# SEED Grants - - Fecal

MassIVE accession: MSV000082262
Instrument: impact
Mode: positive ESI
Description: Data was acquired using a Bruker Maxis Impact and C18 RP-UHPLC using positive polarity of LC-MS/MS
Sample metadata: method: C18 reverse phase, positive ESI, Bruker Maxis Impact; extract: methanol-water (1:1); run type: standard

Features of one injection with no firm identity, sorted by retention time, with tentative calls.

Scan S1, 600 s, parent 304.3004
++++ (> 70 %) | 304.301 [C21H38N+ (precursor)]
++ (10–30 %) | 80.050 [C5H6N+]
+ (≤ 10 %) | 81.051 91.054 [C7H7+] 212.234
ID: Likely Cetylpyridinium, CCCCCCCCCCCCCCCC[n+]1ccccc1 or a close isomer (C21H38N, [M]+). Likely class: Pyridines and derivatives. (p = 0.82).
Structure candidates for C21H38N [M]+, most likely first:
  0.47 Cetylpyridinium, CCCCCCCCCCCCCCCC[n+]1ccccc1
  0.53 not listed

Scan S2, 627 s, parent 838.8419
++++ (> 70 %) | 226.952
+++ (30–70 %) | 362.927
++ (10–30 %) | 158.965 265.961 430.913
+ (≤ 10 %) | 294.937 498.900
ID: Probably not a sample metabolite as such: salt cluster ion, C12H8O20F6Na11+. (p = 0.89)

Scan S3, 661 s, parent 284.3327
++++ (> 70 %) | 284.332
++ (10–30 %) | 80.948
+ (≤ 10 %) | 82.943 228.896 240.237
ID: Ion formula probably C19H42N+.

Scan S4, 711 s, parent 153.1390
++++ (> 70 %) | 153.139 [C9H17N2+ (precursor)]
++ (10–30 %) | 125.106 [C7H13N2+]
+ (≤ 10 %) | 96.082 [C6H10N+]
ID: The ion is C9H17N2+. Likely class: Azepanes. (p = 1.00)

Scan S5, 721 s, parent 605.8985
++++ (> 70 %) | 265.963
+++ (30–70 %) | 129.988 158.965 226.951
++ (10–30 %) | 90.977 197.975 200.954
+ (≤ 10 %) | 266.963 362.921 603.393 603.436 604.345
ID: Likely inorganic or metal-containing ion. (p = 0.80)

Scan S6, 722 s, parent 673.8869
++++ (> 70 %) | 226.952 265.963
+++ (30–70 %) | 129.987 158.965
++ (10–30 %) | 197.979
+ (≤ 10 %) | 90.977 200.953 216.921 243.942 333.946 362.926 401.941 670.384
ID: Likely inorganic or metal-containing ion. (p = 0.80)

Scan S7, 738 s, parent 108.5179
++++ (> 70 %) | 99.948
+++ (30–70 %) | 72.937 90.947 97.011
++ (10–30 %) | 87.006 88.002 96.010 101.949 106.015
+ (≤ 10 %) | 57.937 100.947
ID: Likely inorganic or metal-containing ion. (p = 0.80)
